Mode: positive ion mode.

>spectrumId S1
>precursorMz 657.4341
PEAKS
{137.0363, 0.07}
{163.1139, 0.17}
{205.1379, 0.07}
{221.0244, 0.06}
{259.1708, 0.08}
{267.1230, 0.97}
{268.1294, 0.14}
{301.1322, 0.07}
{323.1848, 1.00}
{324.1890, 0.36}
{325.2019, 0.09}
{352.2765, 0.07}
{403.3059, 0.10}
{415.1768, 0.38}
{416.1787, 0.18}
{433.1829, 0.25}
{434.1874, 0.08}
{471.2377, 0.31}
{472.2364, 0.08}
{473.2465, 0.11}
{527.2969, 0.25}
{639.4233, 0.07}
Tentatively CC(C)(C)c1cc(CCC(=O)OCC(CO)(CO)COC(=O)CCc2cc(C(C)(C)C)c(O)c(C(C)(C)C)c2)cc(C(C)(C)C)c1O (C39H60O8, [M+H]+). Estimated probability 0.60. Elutes at 8.6 min.
Annotated peaks: m/z 639.4233 C39H59O7+ (H2O lost); m/z 471.2377 C27H35O7+ (C12H26O lost); m/z 415.1768 C23H27O7+; m/z 403.3059 C22H43O6+; m/z 325.2019 C18H29O5+; m/z 323.1848 C18H27O5+; m/z 268.1294 C14H20O5+•; m/z 267.1230 C14H19O5+; m/z 259.1708 C17H23O2+
Ranked candidates for C39H60O8 [M+H]+: CC(C)(C)c1cc(CCC(=O)OCC(CO)(CO)COC(=O)CCc2cc(C(C)(C)C)c(O)c(C(C)(C)C)c2)cc(C(C)(C)C)c1O 60%; CC(C)(C)c1cc(CCC(=O)OCC(C)(COC(=O)CCc2cc(C(C)(C)C)c(O)c(C(C)(C)C)c2)C(O)O)cc(C(C)(C)C)c1O 7%; something else 33%

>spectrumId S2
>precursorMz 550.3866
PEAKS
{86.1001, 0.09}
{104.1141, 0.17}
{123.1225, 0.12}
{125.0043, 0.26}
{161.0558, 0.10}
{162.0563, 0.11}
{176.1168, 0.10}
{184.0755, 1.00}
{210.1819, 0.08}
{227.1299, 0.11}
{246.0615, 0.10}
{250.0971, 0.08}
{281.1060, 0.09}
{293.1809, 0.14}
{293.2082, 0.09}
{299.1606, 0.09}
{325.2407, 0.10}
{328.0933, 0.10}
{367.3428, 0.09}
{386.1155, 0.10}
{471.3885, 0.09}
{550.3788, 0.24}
Ion C28H57NO7P+, likely [M+H]+ of C28H56NO7P; structure open. Class: Glycerophospholipids. Estimated probability 0.78. Elutes at 7.7 min.
Annotated peaks: m/z 299.1606 C12H28O6P+; m/z 227.1299 C15H17NO+•; m/z 184.0755 C12H10NO+

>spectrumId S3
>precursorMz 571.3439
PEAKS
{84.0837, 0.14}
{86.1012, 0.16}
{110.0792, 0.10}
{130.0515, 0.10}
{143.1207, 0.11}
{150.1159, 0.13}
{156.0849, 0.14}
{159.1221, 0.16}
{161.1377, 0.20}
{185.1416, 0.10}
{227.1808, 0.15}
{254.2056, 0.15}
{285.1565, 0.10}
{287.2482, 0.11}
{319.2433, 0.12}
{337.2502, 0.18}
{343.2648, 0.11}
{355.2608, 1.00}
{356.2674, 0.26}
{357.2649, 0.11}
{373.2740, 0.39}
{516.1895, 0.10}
Tentative composition C30H51O10+. This scan alone may not settle the call. Some main peaks are unassigned, so the spectrum may be mixed. Elutes at 4.7 min.

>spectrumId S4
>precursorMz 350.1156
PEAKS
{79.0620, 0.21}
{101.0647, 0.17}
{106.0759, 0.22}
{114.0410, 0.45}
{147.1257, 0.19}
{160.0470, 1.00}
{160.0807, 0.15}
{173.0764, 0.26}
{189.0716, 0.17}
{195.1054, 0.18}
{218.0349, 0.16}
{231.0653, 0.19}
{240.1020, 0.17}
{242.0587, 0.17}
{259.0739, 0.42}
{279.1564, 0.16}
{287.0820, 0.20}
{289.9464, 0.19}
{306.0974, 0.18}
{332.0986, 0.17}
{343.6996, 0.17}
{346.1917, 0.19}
Tentatively Ampicillin, CC1(C)SC2C(NC(=O)C(N)c3ccccc3)C(=O)N2C1C(=O)O or a related isomer (C16H19N3O4S, [M+H]+). Elutes at 4.5 min.

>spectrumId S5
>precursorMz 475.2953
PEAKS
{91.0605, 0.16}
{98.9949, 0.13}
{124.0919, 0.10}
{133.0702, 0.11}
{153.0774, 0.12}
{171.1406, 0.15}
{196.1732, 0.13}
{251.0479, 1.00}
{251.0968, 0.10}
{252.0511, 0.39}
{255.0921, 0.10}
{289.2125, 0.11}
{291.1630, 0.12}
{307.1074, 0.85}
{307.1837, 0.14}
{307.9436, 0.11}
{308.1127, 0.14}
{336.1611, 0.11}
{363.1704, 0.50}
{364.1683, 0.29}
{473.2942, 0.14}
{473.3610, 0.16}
Tentative composition C28H44O4P+. This scan alone may not settle the call. Elutes at 8.7 min.

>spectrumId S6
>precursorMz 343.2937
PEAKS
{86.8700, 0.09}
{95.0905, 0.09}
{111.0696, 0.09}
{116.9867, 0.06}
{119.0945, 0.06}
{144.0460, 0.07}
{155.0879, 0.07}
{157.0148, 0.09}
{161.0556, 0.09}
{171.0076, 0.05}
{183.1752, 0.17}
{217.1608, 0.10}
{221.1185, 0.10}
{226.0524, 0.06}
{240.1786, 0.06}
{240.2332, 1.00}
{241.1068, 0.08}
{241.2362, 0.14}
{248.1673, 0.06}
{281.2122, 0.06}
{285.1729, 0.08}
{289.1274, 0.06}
Tentative composition C19H39N2O3+. Class: Carboxylic acids and derivatives. Estimated probability 0.90. Elutes at 5.5 min.
Annotated peaks: m/z 240.2332 C15H30NO+ (C4H9NO2 lost); m/z 183.1752 C12H23O+ (C7H16N2O2 lost)

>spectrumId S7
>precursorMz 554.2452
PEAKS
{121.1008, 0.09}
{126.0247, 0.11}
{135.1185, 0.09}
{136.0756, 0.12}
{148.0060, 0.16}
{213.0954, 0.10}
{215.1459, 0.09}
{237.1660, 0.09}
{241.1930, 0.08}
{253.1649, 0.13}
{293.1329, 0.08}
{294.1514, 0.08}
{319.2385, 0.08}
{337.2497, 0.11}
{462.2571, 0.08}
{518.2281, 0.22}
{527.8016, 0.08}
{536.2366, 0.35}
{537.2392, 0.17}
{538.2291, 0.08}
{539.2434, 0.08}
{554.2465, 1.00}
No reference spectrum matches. No formula scored well. Precursor loses H2O to 536.2366. By mass alone: 121.1008 C9H13+. Elutes at 4.4 min.

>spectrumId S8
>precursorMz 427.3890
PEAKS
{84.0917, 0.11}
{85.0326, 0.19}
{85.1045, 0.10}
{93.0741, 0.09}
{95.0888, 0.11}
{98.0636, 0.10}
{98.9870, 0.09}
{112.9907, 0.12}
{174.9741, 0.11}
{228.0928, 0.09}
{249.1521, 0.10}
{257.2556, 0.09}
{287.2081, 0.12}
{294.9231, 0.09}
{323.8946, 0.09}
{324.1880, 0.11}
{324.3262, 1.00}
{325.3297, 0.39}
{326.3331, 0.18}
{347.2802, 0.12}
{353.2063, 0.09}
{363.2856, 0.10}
Ion C25H51N2O3+, likely [M+H]+ of C25H50N2O3; structure open. Some main peaks are unassigned, so the spectrum may be mixed. Elutes at 7.5 min.

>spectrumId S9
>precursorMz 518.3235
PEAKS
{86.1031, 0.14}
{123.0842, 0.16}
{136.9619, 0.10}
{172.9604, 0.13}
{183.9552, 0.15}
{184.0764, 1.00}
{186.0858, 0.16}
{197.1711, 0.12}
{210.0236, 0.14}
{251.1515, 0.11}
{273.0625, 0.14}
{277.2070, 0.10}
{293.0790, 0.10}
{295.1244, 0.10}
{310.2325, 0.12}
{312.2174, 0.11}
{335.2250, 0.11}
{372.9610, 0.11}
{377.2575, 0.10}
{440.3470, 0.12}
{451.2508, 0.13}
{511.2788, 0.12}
Tentative composition C26H49NO7P+. Class: Glycerophospholipids. Estimated probability 0.81. Elutes at 6.2 min.
Annotated peaks: m/z 377.2575 C22H35NO4+•; m/z 335.2250 C23H29NO+•; m/z 312.2174 C17H30NO4+; m/z 293.0790 C11H18O7P+; m/z 251.1515 C14H21NO3+•; m/z 184.0764 C12H10NO+

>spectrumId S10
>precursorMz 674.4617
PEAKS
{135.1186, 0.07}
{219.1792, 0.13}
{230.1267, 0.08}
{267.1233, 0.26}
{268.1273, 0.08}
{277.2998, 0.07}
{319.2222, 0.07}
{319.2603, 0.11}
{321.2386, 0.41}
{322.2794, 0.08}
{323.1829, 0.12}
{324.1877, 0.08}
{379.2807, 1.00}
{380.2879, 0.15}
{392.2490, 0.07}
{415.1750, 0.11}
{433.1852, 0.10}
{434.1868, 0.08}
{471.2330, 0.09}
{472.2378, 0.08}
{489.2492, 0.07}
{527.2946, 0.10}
The ion is C39H64NO8+. This scan alone may not settle the call. Elutes at 8.7 min.

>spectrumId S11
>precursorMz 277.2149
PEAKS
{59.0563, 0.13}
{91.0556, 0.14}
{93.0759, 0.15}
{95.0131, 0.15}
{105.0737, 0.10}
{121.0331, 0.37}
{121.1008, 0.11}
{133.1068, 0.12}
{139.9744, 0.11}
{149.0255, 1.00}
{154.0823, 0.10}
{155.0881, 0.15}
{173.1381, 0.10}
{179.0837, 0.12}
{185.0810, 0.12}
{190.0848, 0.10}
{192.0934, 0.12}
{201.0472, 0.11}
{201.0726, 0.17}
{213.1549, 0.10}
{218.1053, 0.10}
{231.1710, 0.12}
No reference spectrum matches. No formula scored well. By mass alone: 121.1008 C9H13+, 95.0131 C5H3O2+. Elutes at 7.7 min.

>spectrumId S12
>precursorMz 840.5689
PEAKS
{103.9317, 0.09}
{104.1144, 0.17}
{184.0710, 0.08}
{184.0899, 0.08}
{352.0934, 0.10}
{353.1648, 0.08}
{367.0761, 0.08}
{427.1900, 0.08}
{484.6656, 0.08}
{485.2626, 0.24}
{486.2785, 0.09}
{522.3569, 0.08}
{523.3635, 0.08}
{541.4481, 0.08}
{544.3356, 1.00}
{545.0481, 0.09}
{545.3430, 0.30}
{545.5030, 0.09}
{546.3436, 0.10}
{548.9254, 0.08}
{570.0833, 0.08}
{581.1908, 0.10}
Tentative composition C46H83NO10P+. This scan alone may not settle the call. Estimated probability 0.72. Elutes at 7.0 min.
Annotated peaks: m/z 545.5030 C33H70O3P+; m/z 545.3430 C25H54O10P+; m/z 541.4481 C32H61O6+; m/z 523.3635 C30H51O7+; m/z 522.3569 C26H53NO7P+; m/z 352.0934 C16H19NO6P+

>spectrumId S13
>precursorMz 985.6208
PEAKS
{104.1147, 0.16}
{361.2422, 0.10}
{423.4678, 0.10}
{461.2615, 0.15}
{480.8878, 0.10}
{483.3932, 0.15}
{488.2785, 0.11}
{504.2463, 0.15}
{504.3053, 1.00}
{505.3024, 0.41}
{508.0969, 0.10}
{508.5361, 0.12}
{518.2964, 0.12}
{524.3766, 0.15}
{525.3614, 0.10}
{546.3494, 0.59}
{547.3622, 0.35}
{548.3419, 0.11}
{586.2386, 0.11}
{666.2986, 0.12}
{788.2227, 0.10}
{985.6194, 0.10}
Tentative composition C46H96N2NaO14P2+. This scan alone may not settle the call. Estimated probability 0.77. Elutes at 7.5 min.
Annotated peaks: m/z 985.6194 C46H96N2NaO14P2+ (precursor); m/z 586.2386 C20H46NO14P2+; m/z 423.4678 C28H59N2+

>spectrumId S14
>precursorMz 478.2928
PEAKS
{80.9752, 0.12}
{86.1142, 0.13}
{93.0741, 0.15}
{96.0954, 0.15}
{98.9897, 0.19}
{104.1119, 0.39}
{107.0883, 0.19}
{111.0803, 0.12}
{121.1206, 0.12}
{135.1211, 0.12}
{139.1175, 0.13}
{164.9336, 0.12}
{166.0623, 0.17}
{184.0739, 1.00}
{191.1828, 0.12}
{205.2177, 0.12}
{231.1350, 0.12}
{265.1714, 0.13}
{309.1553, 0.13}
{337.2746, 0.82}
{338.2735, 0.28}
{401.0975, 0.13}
Tentative composition C23H45NO7P+. Elutes at 6.5 min.

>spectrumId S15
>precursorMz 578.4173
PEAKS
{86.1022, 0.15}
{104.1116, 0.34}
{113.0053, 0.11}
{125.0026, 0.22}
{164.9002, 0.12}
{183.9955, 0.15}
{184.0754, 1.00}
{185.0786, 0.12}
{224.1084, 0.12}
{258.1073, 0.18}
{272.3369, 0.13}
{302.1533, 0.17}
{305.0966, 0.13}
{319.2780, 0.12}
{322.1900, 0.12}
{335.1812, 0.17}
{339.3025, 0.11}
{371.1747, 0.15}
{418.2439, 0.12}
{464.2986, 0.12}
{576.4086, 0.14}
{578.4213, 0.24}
Ion C30H61NO7P+, likely [M+H]+ of C30H60NO7P; structure open. Elutes at 8.3 min.

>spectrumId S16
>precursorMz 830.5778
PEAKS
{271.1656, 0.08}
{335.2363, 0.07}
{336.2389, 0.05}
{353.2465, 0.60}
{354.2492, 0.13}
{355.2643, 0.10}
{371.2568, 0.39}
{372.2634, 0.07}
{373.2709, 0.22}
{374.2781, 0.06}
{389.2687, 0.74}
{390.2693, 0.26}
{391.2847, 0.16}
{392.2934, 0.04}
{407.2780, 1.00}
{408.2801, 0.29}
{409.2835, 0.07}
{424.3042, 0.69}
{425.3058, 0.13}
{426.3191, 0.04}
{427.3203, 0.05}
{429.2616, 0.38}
Tentative composition C48H80NO10+. Another ion of the same compound would help confirm this. Estimated probability 0.73. Elutes at 5.3 min.
Annotated peaks: m/z 429.2616 C26H37O5+; m/z 427.3203 C28H43O3+; m/z 426.3191 C24H44NO5+; m/z 424.3042 C24H42NO5+; m/z 407.2780 C24H39O5+; m/z 392.2934 C27H38NO+; m/z 391.2847 C24H39O4+; m/z 389.2687 C24H37O4+; m/z 371.2568 C24H35O3+; m/z 355.2643 C24H35O2+; m/z 353.2465 C24H33O2+; m/z 336.2389 C16H34NO6+; m/z 335.2363 C24H31O+

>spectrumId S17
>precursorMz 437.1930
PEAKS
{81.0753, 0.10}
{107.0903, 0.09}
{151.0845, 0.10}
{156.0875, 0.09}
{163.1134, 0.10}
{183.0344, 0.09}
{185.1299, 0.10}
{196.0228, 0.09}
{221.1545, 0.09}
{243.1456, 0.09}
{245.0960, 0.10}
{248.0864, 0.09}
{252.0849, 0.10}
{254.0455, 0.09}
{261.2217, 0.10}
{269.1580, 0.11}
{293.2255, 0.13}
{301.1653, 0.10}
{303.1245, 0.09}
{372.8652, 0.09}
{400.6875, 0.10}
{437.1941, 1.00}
Tentative composition C24H30NaO6+. This scan alone may not settle the call. Elutes at 6.1 min.

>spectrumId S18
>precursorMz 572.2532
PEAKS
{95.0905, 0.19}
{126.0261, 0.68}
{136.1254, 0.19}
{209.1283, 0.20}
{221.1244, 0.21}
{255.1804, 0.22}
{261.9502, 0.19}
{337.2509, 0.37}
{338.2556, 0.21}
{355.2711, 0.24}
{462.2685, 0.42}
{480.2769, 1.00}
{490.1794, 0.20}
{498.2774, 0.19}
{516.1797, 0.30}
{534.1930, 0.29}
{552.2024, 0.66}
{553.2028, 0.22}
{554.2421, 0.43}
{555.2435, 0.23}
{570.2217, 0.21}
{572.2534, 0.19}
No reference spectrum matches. No formula scored well. Precursor loses H2O to 554.2421. Elutes at 4.4 min.

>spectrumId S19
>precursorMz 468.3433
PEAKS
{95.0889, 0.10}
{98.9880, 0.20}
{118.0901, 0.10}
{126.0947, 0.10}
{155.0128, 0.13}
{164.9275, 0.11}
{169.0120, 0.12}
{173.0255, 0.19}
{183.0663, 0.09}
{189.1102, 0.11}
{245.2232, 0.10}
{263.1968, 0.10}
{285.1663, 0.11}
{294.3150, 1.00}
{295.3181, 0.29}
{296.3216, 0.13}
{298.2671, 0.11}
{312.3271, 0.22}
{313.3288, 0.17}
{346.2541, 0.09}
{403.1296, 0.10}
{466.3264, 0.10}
Tentative composition C23H51NO6P+. Elutes at 7.6 min.

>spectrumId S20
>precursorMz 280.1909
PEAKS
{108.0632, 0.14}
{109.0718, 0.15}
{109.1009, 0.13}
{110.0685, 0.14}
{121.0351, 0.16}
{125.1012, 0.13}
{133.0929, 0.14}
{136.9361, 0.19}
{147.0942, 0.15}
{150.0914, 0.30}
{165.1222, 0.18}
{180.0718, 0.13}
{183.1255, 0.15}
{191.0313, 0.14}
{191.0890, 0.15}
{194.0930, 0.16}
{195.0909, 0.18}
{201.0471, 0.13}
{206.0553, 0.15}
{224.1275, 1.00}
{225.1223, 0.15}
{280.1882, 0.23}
Ion C16H26NO3+, likely [M+H]+ of C16H25NO3; structure open. Some main peaks are unassigned, so the spectrum may be mixed. Elutes at 6.9 min.

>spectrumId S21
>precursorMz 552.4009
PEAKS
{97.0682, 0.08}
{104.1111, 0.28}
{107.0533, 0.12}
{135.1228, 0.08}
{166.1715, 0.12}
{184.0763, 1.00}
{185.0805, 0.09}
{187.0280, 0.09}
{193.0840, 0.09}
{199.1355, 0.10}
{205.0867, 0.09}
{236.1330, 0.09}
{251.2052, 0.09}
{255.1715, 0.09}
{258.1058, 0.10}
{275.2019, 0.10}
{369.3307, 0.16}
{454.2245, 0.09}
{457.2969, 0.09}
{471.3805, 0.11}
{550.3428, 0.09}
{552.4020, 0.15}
Ion C28H59NO7P+, likely [M+H]+ of C28H58NO7P; structure open. Estimated probability 0.82. Elutes at 8.3 min.
Annotated peaks: m/z 552.4020 C28H59NO7P+ (precursor); m/z 275.2019 C18H27O2+; m/z 255.1715 C11H28O4P+; m/z 205.0867 C12H13O3+; m/z 199.1355 C14H17N+•; m/z 184.0763 C12H10NO+

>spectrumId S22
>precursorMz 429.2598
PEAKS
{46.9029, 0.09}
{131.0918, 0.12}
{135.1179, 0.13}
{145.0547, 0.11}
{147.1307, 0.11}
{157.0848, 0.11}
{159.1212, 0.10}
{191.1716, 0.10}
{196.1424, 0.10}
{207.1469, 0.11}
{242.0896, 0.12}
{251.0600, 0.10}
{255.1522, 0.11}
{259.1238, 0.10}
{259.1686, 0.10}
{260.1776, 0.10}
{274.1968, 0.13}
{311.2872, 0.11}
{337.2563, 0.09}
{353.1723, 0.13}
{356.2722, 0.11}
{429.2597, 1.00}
Tentative composition C24H38NaO5+. This scan alone may not settle the call. Elutes at 5.4 min.

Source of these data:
Organism: Mus musculus
Mass spectrometer: maXis
This injection: genotype: specific pathogen free; method: extraction ethanol-water (9:1); C18 positive ESI; health: healthy; extract: ethanol-water (9:1); sex: female
Title: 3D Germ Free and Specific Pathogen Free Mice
